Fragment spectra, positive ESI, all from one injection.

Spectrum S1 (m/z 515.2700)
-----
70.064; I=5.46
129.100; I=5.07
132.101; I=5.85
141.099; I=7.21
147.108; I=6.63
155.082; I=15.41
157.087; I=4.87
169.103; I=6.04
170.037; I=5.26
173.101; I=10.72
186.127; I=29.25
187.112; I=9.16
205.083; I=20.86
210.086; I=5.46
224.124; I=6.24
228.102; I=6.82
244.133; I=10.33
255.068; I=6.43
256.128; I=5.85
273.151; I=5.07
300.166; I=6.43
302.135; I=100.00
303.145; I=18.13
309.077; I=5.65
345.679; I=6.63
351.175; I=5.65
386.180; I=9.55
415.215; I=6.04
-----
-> Ion C27H39N4O4S+, likely [M+H]+ of C27H38N4O4S; structure open. (p = 0.75). RT 107 s.
Annotated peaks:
  70.064 C4H8N+
  129.100 C6H13N2O+
  132.101 C6H14NO2+
  155.082 C7H11N2O2+
  173.101 C9H17OS+
  186.127 C13H16N+
  187.112 C13H15O+
  210.086 C9H12N3O3+
  244.133 C15H18NO2+
  256.128 C11H18N3O4+
  386.180 C22H28NO3S+ loss of C5H11N3O
Candidates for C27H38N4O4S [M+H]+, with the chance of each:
  0.38 Cc1ncsc1-c1ccc(CNC(=O)C2CCCN2C(=O)C(NC(=O)OC(C)(C)C)C(C)(C)C)cc1
  0.62 something else

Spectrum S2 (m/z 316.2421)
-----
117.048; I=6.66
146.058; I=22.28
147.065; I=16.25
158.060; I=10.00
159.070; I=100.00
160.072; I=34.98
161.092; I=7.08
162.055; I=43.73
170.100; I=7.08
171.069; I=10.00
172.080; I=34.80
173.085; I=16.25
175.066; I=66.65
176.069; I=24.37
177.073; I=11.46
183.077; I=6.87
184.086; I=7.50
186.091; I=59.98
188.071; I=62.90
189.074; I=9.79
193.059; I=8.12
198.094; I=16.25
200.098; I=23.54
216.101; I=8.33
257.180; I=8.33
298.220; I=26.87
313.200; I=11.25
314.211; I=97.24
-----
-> Likely magnesium adduct ion: MgC16H33N2ONa+. (p = 0.55). RT 311 s.

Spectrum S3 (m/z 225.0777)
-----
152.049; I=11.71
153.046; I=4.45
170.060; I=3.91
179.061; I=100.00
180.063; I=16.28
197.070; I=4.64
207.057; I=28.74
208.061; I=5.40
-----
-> Best ion formula, uncertain: C12H9N4O+. RT 203 s.

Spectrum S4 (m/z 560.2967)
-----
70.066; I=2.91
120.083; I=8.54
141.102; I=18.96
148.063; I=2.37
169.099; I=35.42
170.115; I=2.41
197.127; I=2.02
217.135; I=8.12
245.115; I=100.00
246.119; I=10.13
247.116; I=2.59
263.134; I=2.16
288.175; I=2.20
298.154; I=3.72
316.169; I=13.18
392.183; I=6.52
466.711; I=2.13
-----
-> Ion C24H42N5O10+, likely [M+H]+ of C24H41N5O10; structure open. This scan alone may not settle the call. (p = 0.81). RT 140 s.
Annotated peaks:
  120.083 C8H10N+
  141.102 C7H13N2O+
  169.099 C8H13N2O2+
  217.135 C13H17N2O+
  316.169 C10H26N3O8+
Candidates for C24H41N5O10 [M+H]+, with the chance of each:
  0.10 CCC(C)C(NC(=O)C(CCC(=O)O)NC(=O)C(N)C(C)O)C(=O)N1CCCC1C(=O)NC(C(=O)O)C(C)O (in silico)
  0.06 CC(C)CC(NC(=O)C(CCC(=O)O)NC(=O)C(N)C(C)O)C(=O)N1CCCC1C(=O)NC(C(=O)O)C(C)O (in silico)
  0.84 something else

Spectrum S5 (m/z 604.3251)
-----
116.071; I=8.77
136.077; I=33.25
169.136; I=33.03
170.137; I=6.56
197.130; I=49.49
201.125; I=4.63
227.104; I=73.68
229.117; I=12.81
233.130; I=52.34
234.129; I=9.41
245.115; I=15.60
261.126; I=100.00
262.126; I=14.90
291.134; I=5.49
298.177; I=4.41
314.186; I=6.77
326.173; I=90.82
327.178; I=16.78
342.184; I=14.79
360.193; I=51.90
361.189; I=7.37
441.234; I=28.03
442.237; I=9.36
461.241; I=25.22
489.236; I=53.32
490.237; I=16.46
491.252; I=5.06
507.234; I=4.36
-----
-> [M+H]+ of C29H42N6O8; a weak lead is CC(C)C(N)C(=O)N1CCCC1C(=O)NC(Cc1ccc(O)cc1)C(=O)N1CCCC1C(=O)NC(CCC(N)=O)C(=O)O or something close to it. What was isolated is the M+1 isotope of that ion. (p = 0.61). RT 139 s.

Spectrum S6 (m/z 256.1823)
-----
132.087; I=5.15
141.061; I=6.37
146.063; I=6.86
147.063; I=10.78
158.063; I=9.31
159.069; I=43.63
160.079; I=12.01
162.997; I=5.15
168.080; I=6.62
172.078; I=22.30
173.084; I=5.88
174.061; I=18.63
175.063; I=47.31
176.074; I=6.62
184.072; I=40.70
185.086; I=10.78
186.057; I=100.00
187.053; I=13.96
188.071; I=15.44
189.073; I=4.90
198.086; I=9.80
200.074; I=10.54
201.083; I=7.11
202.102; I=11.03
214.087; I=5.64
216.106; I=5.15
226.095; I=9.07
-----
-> Likely calcium adduct ion: CaC12H28N2O+. (p = 0.80). RT 254 s.

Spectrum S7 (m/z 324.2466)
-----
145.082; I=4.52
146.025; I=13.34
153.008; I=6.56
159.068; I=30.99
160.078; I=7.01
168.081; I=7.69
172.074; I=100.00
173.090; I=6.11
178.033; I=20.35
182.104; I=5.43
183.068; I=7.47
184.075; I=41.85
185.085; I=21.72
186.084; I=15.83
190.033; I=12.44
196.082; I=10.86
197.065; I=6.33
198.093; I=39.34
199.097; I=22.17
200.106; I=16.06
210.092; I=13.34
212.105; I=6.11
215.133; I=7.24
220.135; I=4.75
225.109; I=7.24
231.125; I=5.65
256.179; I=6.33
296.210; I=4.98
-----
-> Likely calcium adduct ion: CaC17H36N2O+. (p = 0.70). RT 306 s.

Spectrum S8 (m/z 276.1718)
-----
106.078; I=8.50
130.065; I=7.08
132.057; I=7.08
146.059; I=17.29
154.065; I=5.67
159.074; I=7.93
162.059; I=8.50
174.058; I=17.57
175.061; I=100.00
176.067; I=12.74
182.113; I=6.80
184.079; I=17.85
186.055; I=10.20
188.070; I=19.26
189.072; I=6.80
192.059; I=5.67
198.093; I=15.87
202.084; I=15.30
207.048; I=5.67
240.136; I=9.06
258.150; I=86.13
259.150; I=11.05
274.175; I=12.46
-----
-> Best ion formula, uncertain: C15H22N3O2+. This spectrum alone may not be enough to confirm it. RT 204 s.

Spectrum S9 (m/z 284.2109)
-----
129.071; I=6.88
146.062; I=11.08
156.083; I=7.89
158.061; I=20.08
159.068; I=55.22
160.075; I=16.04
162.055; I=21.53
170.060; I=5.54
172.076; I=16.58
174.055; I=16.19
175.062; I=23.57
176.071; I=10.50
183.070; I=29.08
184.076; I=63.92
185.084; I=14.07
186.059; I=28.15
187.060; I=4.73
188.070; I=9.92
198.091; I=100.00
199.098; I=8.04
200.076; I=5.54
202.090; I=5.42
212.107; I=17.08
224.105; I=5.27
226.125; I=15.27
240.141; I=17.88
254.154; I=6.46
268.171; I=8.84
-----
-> Likely calcium adduct ion: CaC14H32N2O+. (p = 0.91). RT 264 s.

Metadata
Organism or sample type: Pseudomonas aeruginosa
Mass spectrometer: microTOF LC
Sample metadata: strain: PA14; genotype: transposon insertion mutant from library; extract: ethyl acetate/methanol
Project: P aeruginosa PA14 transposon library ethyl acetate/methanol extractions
